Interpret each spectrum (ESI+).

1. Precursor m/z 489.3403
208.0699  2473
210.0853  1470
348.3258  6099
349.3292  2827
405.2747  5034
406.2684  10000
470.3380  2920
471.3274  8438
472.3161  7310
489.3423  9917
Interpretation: Losses from the precursor: NH3 to 472.3161. Retention 34.2 min.

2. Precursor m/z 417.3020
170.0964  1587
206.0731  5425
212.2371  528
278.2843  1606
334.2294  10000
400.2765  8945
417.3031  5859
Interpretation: Losses from the precursor: NH3 to 400.2765. Small ions: 170.0964 C12H12N+. Ranked ion formulas (unconfirmed): C26H42ClN2+ (93% of fragment height). Retention 34.2 min.

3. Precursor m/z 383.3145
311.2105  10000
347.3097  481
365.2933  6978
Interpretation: Composition C23H43O4+; not identified further. A better scan would help confirm this. Some main peaks are unassigned, so the spectrum may be mixed. Retention 34.4 min.

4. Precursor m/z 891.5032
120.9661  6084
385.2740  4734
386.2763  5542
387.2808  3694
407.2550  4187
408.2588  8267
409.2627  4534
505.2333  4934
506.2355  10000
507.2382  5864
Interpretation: Not annotated. Retention 34.9 min.

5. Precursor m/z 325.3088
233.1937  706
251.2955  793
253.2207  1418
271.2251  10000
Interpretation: Composition C21H41O2+; not identified further. A better scan would help confirm this. Some main peaks are unassigned, so the spectrum may be mixed. Retention 35.1 min.

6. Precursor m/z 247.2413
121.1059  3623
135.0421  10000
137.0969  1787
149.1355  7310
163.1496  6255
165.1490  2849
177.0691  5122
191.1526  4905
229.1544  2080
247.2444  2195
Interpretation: Composition C18H31+; not identified further. A better scan would help confirm this. Some main peaks are unassigned, so the spectrum may be mixed. Retention 35.1 min.

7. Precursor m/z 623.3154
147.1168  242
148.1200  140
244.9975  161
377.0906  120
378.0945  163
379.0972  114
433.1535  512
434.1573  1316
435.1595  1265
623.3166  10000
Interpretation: Best ion formula, uncertain: C33H51O7P2+. The selected precursor is its M+2 isotope peak. Retention 35.3 min.

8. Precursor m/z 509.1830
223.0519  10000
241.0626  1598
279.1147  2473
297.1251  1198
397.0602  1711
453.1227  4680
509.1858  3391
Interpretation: Reads as metal adduct ion. Retention 35.4 min.

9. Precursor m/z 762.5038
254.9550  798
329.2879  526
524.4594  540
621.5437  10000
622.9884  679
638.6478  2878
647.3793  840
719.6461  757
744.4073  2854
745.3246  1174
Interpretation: Composition C43H73NO8P+; not identified further. A better scan would help confirm this. Retention 35.7 min.

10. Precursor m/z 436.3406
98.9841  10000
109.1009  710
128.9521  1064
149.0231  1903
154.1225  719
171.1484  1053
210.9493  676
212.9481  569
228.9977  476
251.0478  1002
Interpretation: Best ion formula, uncertain: C26H46NO4+. A better scan would help confirm this. Some main peaks are unassigned, so the spectrum may be mixed. Retention 36.0 min.

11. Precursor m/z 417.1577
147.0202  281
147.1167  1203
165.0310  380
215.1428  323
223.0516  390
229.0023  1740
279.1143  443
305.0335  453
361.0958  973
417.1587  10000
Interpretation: C19H31O6P2+; most likely C19H30O6P2 as [M+H]+. No structure assigned. Retention 36.1 min.
Possible structures for C19H30O6P2 [M+H]+ (probability): CC(C)(C)c1ccc(OP2OCC3(COP(O)OC3)CO2)c(C(C)(C)C)c1 0.50; other 0.50
Peaks: m/z 147.0202 C5H8O3P+; m/z 147.1167 C11H15+; m/z 215.1428 C15H19O+; m/z 223.0516 C11H12O3P+ (loss of C8H19O3P); m/z 229.0023 C5H11O6P2+ (loss of C14H20); m/z 279.1143 C15H20O3P+ (loss of C4H11O3P); m/z 305.0335 C11H15O6P2+ (loss of C8H16); m/z 361.0958 C15H23O6P2+ (loss of C4H8); m/z 417.1587 precursor

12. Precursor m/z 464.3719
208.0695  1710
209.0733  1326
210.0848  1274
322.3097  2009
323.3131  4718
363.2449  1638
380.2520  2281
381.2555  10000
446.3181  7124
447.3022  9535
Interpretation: Composition C28H50NO4+; not identified further. A better scan would help confirm this. Some main peaks are unassigned, so the spectrum may be mixed. Retention 36.1 min.

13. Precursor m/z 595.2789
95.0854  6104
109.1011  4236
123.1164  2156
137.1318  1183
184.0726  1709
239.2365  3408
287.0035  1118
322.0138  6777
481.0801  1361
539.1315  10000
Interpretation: Small ions: 137.1318 C10H17+, 123.1164 C9H15+, 109.1011 C8H13+, 95.0854 C7H11+. Retention 36.1 min.

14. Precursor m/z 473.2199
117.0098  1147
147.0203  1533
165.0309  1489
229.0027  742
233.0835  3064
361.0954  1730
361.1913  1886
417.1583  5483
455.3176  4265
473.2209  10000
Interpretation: Losses from the precursor: C4H8 to 417.1583. Retention 36.2 min.

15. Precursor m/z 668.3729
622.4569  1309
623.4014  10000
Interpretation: Ranked ion formulas (unconfirmed): C31H59NO12P+ (42% of fragment height). Retention 36.4 min.

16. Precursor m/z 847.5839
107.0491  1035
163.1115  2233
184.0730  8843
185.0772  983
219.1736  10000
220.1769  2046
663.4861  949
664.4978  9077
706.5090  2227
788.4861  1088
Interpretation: Small ions: 163.1115 C11H15O+, 107.0491 C7H7O+. Retention 36.5 min.

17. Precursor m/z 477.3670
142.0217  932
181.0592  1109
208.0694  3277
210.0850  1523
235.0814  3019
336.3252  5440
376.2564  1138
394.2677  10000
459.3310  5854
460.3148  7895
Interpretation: Best ion formula, uncertain: C28H49N2O4+. A better scan would help confirm this. Retention 36.7 min.

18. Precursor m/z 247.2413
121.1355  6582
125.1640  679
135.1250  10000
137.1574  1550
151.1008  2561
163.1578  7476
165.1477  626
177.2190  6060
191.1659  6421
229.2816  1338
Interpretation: Composition C18H31+; not identified further. A better scan would help confirm this. Some main peaks are unassigned, so the spectrum may be mixed. Retention 36.8 min.

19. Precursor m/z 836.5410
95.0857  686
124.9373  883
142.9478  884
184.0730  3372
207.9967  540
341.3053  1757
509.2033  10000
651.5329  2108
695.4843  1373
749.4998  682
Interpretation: Composition C46H79NO10P+; not identified further. Some main peaks are unassigned, so the spectrum may be mixed. Retention 36.9 min.

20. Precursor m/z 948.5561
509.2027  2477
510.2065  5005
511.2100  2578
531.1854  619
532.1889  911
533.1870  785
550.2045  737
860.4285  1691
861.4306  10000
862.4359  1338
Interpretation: Best ion formula, uncertain: C51H83NO13P+. Another ion of the same compound would help confirm this. Some main peaks are unassigned, so the spectrum may be mixed. Retention 37.2 min.

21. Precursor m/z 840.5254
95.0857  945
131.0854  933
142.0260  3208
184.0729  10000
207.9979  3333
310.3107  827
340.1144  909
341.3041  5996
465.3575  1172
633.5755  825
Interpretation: Small ions: 131.0854 C10H11+, 95.0857 C7H11+. Retention 37.3 min.

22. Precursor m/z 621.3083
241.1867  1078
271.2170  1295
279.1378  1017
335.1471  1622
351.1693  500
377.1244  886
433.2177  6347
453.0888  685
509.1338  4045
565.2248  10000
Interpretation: Composition C33H51O7P2+; not identified further. A better scan would help confirm this. Retention 37.4 min.

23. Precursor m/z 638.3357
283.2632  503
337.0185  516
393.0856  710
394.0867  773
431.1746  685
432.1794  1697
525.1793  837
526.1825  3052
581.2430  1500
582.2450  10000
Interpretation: Best ion formula, uncertain: C33H54NO7P2+. Another ion of the same compound would help confirm this. Some main peaks are unassigned, so the spectrum may be mixed. Retention 37.4 min.

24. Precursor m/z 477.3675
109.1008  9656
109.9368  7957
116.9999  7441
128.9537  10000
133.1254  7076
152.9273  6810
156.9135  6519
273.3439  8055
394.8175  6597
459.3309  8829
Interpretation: Best ion formula, uncertain: C28H49N2O4+. A better scan would help confirm this. Retention 37.7 min.

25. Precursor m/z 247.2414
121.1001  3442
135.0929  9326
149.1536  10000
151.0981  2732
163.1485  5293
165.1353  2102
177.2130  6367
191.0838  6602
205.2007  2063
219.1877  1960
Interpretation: Composition C18H31+; not identified further. A better scan would help confirm this. Some main peaks are unassigned, so the spectrum may be mixed. Retention 37.9 min.

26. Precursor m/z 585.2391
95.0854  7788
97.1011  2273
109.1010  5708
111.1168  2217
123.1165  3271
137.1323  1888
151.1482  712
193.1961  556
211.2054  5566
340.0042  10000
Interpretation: Small ions: 151.1482 C11H19+, 137.1323 C10H17+, 123.1165 C9H15+, 111.1168 C8H15+, 109.1010 C8H13+, 97.1011 C7H13+, 95.0854 C7H11+. Retention 37.9 min.

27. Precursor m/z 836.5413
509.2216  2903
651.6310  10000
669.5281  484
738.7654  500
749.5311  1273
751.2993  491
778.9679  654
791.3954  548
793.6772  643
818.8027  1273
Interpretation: Composition C46H79NO10P+; not identified further. A better scan would help confirm this. Retention 38.0 min.

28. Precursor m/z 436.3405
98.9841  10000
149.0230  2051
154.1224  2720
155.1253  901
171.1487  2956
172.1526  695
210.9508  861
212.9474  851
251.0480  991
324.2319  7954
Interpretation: Best ion formula, uncertain: C26H46NO4+. A better scan would help confirm this. Retention 38.1 min.

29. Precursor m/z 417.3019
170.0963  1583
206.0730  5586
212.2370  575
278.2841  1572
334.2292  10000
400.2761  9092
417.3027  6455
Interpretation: Losses from the precursor: NH3 to 400.2761. Small ions: 170.0963 C12H12N+. Ranked ion formulas (unconfirmed): C26H42ClN2+ (98% of fragment height). Retention 38.5 min.

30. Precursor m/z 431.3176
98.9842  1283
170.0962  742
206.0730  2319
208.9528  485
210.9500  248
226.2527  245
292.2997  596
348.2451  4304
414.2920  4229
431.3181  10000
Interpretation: Losses from the precursor: NH3 to 414.2920. Ranked ion formulas (unconfirmed): C27H44ClN2+ (77% of fragment height). The first would be C27H43ClN2 as [M+H]+. Assuming C27H44ClN2+: fragments: 414.2920 C27H41ClN+, 348.2451 C22H35ClN+, 292.2997 C20H38N+, 226.2527 C15H32N+, 206.0730 C12H13ClN+, 170.0962 C12H12N+. Retention 38.5 min.

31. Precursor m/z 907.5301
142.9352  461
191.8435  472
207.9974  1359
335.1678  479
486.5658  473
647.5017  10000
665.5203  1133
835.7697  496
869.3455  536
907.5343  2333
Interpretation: Best ion formula, uncertain: C49H80O13P+. A better scan would help confirm this. Retention 38.7 min.

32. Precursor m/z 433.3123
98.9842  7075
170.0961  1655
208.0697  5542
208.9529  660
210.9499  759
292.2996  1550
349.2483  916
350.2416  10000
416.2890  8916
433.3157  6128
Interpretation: Small ions: 170.0961 C12H12N+. Ranked ion formulas (unconfirmed): C22H42N4NaO3+ (82% of fragment height). Retention 38.8 min.

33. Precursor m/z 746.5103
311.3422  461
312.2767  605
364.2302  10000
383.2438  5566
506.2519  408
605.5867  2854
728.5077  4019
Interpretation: Best ion formula, uncertain: C43H73NO7P+. A better scan would help confirm this. Retention 38.9 min.

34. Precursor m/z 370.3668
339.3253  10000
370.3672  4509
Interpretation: Best ion formula, uncertain: C23H48NO2+. Retention 39.0 min.
Peaks: m/z 339.3253 C22H43O2+ (loss of CH5N); m/z 370.3672 precursor

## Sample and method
Sample origin: Mus musculus
MS platform: LTQ Orbitrap Velos
Sample metadata: time: 2 days; material: brain cortex; extract: MPLEx chloroform/methanol, lipid phase; method: LC-MS/MS lipidomics, positive mode, C18 150 mm; treatment: wild-type West Nile virus; strain: C57BL/6J
Title: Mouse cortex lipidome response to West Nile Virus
